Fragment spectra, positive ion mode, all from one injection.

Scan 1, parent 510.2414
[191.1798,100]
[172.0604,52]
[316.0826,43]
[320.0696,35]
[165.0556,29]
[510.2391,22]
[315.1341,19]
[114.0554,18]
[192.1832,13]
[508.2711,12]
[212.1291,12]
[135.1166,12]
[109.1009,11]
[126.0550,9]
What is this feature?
By mass alone: 135.1166 C10H15+, 114.0554 C5H8NO2+, 109.1009 C8H13+. RT = 519 s

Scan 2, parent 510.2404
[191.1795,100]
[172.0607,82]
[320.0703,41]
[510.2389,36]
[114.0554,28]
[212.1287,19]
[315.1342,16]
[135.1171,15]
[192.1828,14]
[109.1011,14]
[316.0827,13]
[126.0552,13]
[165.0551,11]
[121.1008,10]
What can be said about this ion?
By mass alone: 135.1171 C10H15+, 121.1008 C9H13+, 114.0554 C5H8NO2+, 109.1011 C8H13+. RT = 521 s

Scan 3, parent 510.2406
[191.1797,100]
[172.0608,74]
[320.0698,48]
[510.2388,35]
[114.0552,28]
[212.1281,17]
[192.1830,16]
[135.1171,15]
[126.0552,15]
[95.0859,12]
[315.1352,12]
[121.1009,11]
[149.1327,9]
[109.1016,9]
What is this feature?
By mass alone: 149.1327 C11H17+, 135.1171 C10H15+, 121.1009 C9H13+, 114.0552 C5H8NO2+, 109.1016 C8H13+, 95.0859 C7H11+. RT = 522 s

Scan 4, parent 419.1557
[209.1326,100]
[112.0219,89] (C5H6NS+)
[419.1564,83] (C22H28ClN2O2S+ (precursor))
[107.0495,68] (C7H7O+)
[254.1542,59] (C17H20NO+)
[401.1462,58] (C22H26ClN2OS+ (H2O lost))
[171.0805,50] (C12H11O+)
[227.1436,42] (C16H19O+)
[129.0701,36] (C10H9+)
[245.1097,33]
[91.0546,30] (C7H7+)
[365.1688,29] (C22H25N2OS+ (H3ClO lost))
[167.0861,24] (C13H11+)
[181.1019,22] (C14H13+)
Best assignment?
Ion C22H28ClN2O2S+, likely [M+H]+ of C22H27ClN2O2S; structure open. This scan alone may not settle the call. RT = 524 s

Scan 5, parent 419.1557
[419.1558,100] (C22H28ClN2O2S+ (precursor))
[107.0494,89] (C7H7O+)
[171.0805,63] (C12H11O+)
[112.0217,52] (C5H6NS+)
[227.1431,49] (C16H19O+)
[209.1328,32]
[254.1541,23] (C17H20NO+)
[401.1457,20] (C22H26ClN2OS+ (H2O lost))
[145.0649,15] (C10H9O+)
[129.0702,13] (C10H9+)
[107.0857,12] (C8H11+)
[91.0548,12] (C7H7+)
[185.0959,11] (C13H13O+)
[365.1686,11] (C22H25N2OS+ (H3ClO lost))
Best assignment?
Ion C22H28ClN2O2S+, likely [M+H]+ of C22H27ClN2O2S; structure open. This scan alone may not settle the call. RT = 525 s

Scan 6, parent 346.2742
[346.2744,100] (C22H36NO2+ (precursor))
[191.1793,17]
[304.2638,17] (C20H34NO+ (C2H2O lost))
[152.0341,14]
[163.1481,13] (C12H19+)
[135.1171,10] (C10H15+)
[109.1015,9] (C8H13+)
[107.0861,8] (C8H11+)
[95.0860,7] (C7H11+)
[330.2791,7]
[121.1015,7] (C9H13+)
[159.1163,5] (C12H15+)
[123.1169,5] (C9H15+)
[149.1327,5] (C11H17+)
Annotation?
Ion C22H36NO2+, likely [M+H]+ of C22H35NO2; structure open. RT = 527 s

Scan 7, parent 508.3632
[508.3641,100] (C29H50NO6+ (precursor))
[490.3539,22] (C29H48NO5+ (H2O lost))
[191.1794,20]
[196.1337,13] (C11H18NO2+)
[404.2799,12] (C24H38NO4+)
[506.2446,12]
[320.0684,8]
[505.2496,7]
[188.0524,7]
[95.0856,7] (C7H11+)
[491.3565,6]
[121.1016,6] (C9H13+)
[163.1471,5] (C12H19+)
[317.0482,5]
Annotation?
Tentative composition C29H50NO6+. RT = 529 s

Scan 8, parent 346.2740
[346.2744,100] (C22H36NO2+ (precursor))
[156.0656,35]
[138.0551,29] (C7H8NO2+)
[163.1481,21] (C12H19+)
[304.2635,19] (C20H34NO+ (C2H2O lost))
[191.1792,15]
[95.0859,15] (C7H11+)
[109.1013,15] (C8H13+)
[121.1013,13] (C9H13+)
[107.0860,13] (C8H11+)
[135.1167,12] (C10H15+)
[330.2796,11]
[152.0346,11]
[119.0859,10] (C9H11+)
Best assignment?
Ion C22H36NO2+, likely [M+H]+ of C22H35NO2; structure open. RT = 530 s

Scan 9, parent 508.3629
[508.3641,100] (C29H50NO6+ (precursor))
[490.3535,23] (C29H48NO5+ (H2O lost))
[191.1795,21]
[506.2444,20]
[196.1332,19] (C11H18NO2+)
[404.2801,12] (C24H38NO4+)
[95.0858,10] (C7H11+)
[188.0528,10]
[505.2488,10]
[491.3576,9]
[121.1016,9] (C9H13+)
[135.1166,7] (C10H15+)
[107.0860,7] (C8H11+)
[506.3245,6]
Which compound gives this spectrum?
Tentative composition C29H50NO6+. RT = 530 s

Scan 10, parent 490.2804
[490.2811,100] (C27H40NO7+ (precursor))
[382.2390,66] (C24H32NO3+)
[191.0578,32] (C10H9NO3+•)
[191.1801,23]
[190.0500,16] (C10H8NO3+)
[383.2426,15]
[472.2704,10] (C27H38NO6+ (H2O lost))
[135.1170,10] (C10H15+)
[121.1013,10] (C9H13+)
[107.0858,9] (C8H11+)
[184.0731,8] (C9H12O4+•)
[109.1010,8] (C8H13+)
[245.0690,8] (C13H11NO4+•)
[123.1172,7] (C9H15+)
What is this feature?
Tentative composition C27H40NO7+. Another ion of the same compound would help confirm this. RT = 531 s

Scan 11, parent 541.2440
[541.2445,100] (C28H39ClN2NaO5+ (precursor))
[539.2110,22]
[282.1212,20]
[191.1796,9]
[242.1743,9]
[281.0999,7] (C15H16NNaO3+•)
[100.1127,6] (C6H14N+)
[226.0840,6]
[284.1208,5] (C18H19ClN+)
[367.1369,4] (C16H25ClN2NaO4+)
[523.2341,4] (C28H37ClN2NaO4+ (H2O lost))
[195.0636,4]
[294.1601,4]
[539.3492,3]
Annotation?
Ion C28H39ClN2NaO5+, likely [M+Na]+ of C28H39ClN2O5; structure open. Another ion of the same compound would help confirm this. RT = 536 s

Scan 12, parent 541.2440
[541.2449,100] (C28H39ClN2NaO5+ (precursor))
[282.1215,20] (C13H22ClNNaO2+)
[539.2116,12]
[242.1750,9] (C13H24NO3+)
[191.1798,9]
[100.1125,7] (C6H14N+)
[284.1205,5] (C18H19ClN+)
[226.0850,5]
[523.2359,5] (C28H37ClN2NaO4+ (H2O lost))
[539.3493,5]
[538.3367,5]
[509.2194,4] (C27H35ClN2NaO4+ (CH4O lost))
[294.1603,4]
[184.0736,4]
Best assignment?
Ion C28H39ClN2NaO5+, likely [M+Na]+ of C28H39ClN2O5; structure open. Another ion of the same compound would help confirm this. RT = 537 s

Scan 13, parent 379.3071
[154.1227,100] (C9H16NO+)
[70.0656,96] (C4H8N+)
[226.1918,78] (C12H24N3O+)
[379.3070,44] (C21H39N4O2+ (precursor))
[227.1953,13]
[155.1273,8]
[310.2480,7] (C17H32N3O2+ (C4H7N lost))
[191.1785,5]
What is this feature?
Ion C21H39N4O2+, likely [M+H]+ of C21H38N4O2; structure open. RT = 540 s

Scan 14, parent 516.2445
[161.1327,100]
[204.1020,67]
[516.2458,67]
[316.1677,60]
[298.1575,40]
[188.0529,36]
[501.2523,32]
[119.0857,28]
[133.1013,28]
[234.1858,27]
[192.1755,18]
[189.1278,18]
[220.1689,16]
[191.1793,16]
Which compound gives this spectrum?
By mass alone: 161.1327 C12H17+, 133.1013 C10H13+, 119.0857 C9H11+. RT = 544 s

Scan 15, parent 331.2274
[191.1795,100]
[192.1836,18]
[123.0442,16] (C7H7O2+)
[135.1171,15] (C10H15+)
[139.0630,14]
[138.0555,12]
[121.1012,11] (C9H13+)
[109.1014,11] (C8H13+)
[189.1634,10] (C14H21+)
[95.0857,9] (C7H11+)
[107.0858,9] (C8H11+)
[271.2423,7]
[248.2018,6]
[149.1328,6] (C11H17+)
Which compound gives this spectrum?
Ion C21H31O3+, likely [M+H]+ of C21H30O3; structure open. RT = 546 s

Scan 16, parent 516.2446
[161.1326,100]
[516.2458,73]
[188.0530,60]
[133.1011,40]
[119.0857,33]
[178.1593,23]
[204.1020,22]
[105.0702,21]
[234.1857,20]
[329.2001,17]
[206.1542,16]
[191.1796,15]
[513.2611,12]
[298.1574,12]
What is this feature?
By mass alone: 161.1326 C12H17+, 133.1011 C10H13+, 119.0857 C9H11+, 105.0702 C8H9+. RT = 547 s

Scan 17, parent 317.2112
[317.2112,100] (C20H29O3+ (precursor))
[301.2164,21]
[95.0857,17] (C7H11+)
[163.1484,16] (C12H19+)
[109.1015,15] (C8H13+)
[107.0854,14] (C8H11+)
[299.2005,11] (C20H27O2+ (H2O lost))
[121.1008,11] (C9H13+)
[81.0704,10] (C6H9+)
[300.2904,9]
[177.1635,8] (C13H21+)
[119.0858,8] (C9H11+)
[105.0697,8] (C8H9+)
[123.1168,8] (C9H15+)
Identity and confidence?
Composition C20H29O3+; not identified further. RT = 547 s

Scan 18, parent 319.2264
[319.2267,100] (C20H31O3+ (precursor))
[317.2115,26]
[301.2165,23] (C20H29O2+ (H2O lost))
[95.0859,23] (C7H11+)
[109.1011,17] (C8H13+)
[107.0859,13] (C8H11+)
[81.0702,10] (C6H9+)
[123.1167,10] (C9H15+)
[137.1332,9] (C10H17+)
[300.2895,9]
[121.1011,9] (C9H13+)
[191.1798,8]
[195.1008,7] (C11H15O3+)
[105.0701,7] (C8H9+)
Identity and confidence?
Composition C20H31O3+; not identified further. RT = 550 s

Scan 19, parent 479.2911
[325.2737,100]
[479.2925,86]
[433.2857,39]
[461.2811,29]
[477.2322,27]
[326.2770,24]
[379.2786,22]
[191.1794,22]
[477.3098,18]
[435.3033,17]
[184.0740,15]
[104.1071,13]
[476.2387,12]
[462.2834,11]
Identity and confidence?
Tentative formulas, best first: C26H43N2O4S+, score 0.22. Neutral losses: H2O to 461.2811, CO2 to 435.3033, CH2O2 to 433.2857. By mass alone: 104.1071 C5H14NO+. RT = 553 s

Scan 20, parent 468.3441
[468.3453,100] (C23H51NO6P+ (precursor))
[104.1074,73] (C5H14NO+)
[184.0735,31] (C5H15NO4P+)
[125.0003,18] (C2H6O4P+)
[188.0532,14]
[86.0971,11] (C5H12N+)
[354.2643,5]
[191.1803,5]
[273.0958,5]
[166.0633,5] (C5H13NO3P+)
[325.2749,4] (C20H37O3+)
[105.1097,3]
[121.0652,3] (C8H9O+)
[167.0852,3]
Annotation?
Probably LPC O-15:0, C23H50NO6P, as [M+H]+. RT = 553 s

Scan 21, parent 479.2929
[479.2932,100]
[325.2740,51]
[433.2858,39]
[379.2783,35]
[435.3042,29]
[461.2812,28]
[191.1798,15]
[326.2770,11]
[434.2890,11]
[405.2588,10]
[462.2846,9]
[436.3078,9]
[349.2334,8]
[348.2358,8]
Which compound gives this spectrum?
Tentative formulas, best first: C26H43N2O4S+, score 0.69. Top candidate: [M+H]+ of C26H42N2O4S. Assuming C26H43N2O4S+: assigned ions: 461.2812 C26H41N2O3S+, 435.3042 C25H43N2O2S+, 433.2858 C25H41N2O2S+, 405.2588 C23H37N2O2S+, 379.2783 C22H39N2OS+, 348.2358 C21H34NOS+, 325.2740 C20H37O3+. Neutral losses: H2O to 461.2812, CO2 to 435.3042, CH2O2 to 433.2858. RT = 556 s

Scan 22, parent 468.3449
[468.3451,100] (C23H51NO6P+ (precursor))
[104.1072,70] (C5H14NO+)
[184.0736,30] (C5H15NO4P+)
[125.0001,17] (C2H6O4P+)
[86.0970,12] (C5H12N+)
[188.0531,11]
[325.2745,10] (C20H37O3+)
[105.1104,5]
[166.0632,5] (C5H13NO3P+)
[326.2777,3]
[354.2649,3]
[191.1798,3]
[121.0648,3]
[466.2982,2]
Identity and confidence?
Probably LPC O-15:0, C23H50NO6P, as [M+H]+. RT = 556 s

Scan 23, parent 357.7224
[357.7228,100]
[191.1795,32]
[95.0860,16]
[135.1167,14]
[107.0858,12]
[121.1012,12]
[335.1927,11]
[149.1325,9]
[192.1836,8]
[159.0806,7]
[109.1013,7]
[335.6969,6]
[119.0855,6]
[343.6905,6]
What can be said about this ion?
By mass alone: 149.1325 C11H17+, 135.1167 C10H15+, 121.1012 C9H13+, 119.0855 C9H11+, 109.1013 C8H13+, 107.0858 C8H11+, 95.0860 C7H11+. RT = 557 s

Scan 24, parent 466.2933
[325.2741,100] (C20H37O3+)
[104.1074,62] (C5H14NO+)
[466.2950,60] (C22H45NO7P+ (precursor))
[272.0921,47]
[121.0649,45] (C8H9O+)
[184.0736,30] (C5H15NO4P+)
[188.0531,26]
[191.1797,24]
[326.2776,21]
[155.0638,20]
[125.0004,13] (C2H6O4P+)
[135.1174,13] (C10H15+)
[448.2849,11] (C22H43NO6P+ (H2O lost))
[109.1016,11] (C8H13+)
What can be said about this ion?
Composition C22H45NO7P+; not identified further. Likely class: Glycerophospholipids. This scan alone may not settle the call. RT = 560 s

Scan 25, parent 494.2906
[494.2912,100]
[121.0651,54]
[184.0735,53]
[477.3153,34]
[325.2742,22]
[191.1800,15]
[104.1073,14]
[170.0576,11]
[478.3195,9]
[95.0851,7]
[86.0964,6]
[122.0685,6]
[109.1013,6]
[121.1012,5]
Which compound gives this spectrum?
By mass alone: 121.1012 C9H13+, 109.1013 C8H13+, 104.1073 C5H14NO+, 95.0851 C7H11+, 86.0964 C5H12N+. RT = 563 s

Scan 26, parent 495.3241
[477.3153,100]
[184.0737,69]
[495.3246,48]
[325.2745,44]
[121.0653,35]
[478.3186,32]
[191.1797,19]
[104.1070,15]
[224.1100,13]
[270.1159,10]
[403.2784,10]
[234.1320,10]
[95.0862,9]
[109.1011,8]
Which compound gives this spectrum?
Tentative formulas, best first: C27H47N2O4S+, score 0.62. Top candidate: [M+H]+ of C27H46N2O4S. Assuming C27H47N2O4S+: peaks explained: 477.3153 C27H45N2O3S+, 403.2784 C24H39N2OS+, 325.2745 C20H37O3+, 270.1159 C13H20NO3S+, 234.1320 C14H20NS+, 224.1100 C12H18NOS+, 121.0653 C8H9O+, 109.1011 C8H13+, 104.1070 C5H14NO+, 95.0862 C7H11+. Neutral losses: H2O to 477.3153. RT = 564 s

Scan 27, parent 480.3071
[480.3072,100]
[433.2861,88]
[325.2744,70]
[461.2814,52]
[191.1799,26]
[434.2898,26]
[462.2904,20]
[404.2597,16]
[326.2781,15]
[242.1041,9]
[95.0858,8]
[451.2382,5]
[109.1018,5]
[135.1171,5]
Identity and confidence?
Tentative composition C23H47NO7P+. RT = 567 s

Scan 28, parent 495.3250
[477.3151,100] (C27H45N2O3S+ (H2O lost))
[495.3258,44] (C27H47N2O4S+ (precursor))
[325.2747,43] (C20H37O3+)
[121.0650,30] (C8H9O+)
[478.3190,27]
[184.0737,16] (C9H12O4+•)
[191.1801,13]
[234.1319,10] (C14H20NS+)
[343.7076,10]
[403.2787,9] (C24H39N2OS+ (C3H8O3 lost))
[224.1105,9] (C12H18NOS+)
[270.1160,8] (C13H20NO3S+)
[109.1013,8] (C8H13+)
[326.2777,8]
Annotation?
Ion C27H47N2O4S+, likely [M+H]+ of C27H46N2O4S; structure open. RT = 568 s

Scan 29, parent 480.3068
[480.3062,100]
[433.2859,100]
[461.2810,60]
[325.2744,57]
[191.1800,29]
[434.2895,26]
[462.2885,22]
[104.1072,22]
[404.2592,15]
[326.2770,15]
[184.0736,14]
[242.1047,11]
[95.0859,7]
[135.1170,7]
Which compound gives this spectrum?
Ion C23H47NO7P+, likely [M+H]+ of C23H46NO7P; structure open. RT = 571 s

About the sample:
Species: Smenospongia (sponge)
Material: frozen sponge tissue
Setting: Florida Keys
Method: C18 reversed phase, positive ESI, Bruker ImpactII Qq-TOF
Extract: dichloromethane-methanol (1:1)
Dataset: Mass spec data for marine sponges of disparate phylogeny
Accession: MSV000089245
